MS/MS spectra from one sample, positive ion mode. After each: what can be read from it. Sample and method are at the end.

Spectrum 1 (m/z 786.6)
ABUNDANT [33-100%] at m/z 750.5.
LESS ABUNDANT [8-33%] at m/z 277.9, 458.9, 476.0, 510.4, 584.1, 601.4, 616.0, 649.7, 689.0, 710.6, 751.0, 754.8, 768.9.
Tentative composition C44H85NO8P+. Retention 2920 s.

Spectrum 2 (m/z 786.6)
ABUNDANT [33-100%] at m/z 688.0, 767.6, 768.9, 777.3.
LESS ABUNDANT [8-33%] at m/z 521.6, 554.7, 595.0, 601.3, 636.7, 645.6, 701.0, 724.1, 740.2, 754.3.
Tentative composition C44H85NO8P+. Retention 3045 s.

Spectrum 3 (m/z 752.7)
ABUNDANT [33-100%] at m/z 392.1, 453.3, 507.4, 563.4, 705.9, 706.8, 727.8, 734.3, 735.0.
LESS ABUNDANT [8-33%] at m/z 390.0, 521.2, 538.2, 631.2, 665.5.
Tentative composition C46H90NO6+. A better scan would help confirm this. Retention 3248 s.

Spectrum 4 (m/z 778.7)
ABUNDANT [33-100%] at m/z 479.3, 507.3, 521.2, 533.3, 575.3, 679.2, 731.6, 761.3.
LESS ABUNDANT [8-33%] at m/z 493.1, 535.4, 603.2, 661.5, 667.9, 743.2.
Tentative composition C48H92NO6+. A better scan would help confirm this. Retention 3279 s.

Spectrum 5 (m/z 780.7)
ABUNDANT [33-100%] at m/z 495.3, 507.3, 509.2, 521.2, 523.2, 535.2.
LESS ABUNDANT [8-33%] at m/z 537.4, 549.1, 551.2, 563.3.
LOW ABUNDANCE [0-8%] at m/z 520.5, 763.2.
Tentative composition C48H94NO6+. A better scan would help confirm this. Retention 3691 s.

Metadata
Species: Homo sapiens
Preparation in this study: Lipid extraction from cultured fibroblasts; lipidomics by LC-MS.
Sample metadata: treatment: human cytomegalovirus infection; material: fibroblast cells
Data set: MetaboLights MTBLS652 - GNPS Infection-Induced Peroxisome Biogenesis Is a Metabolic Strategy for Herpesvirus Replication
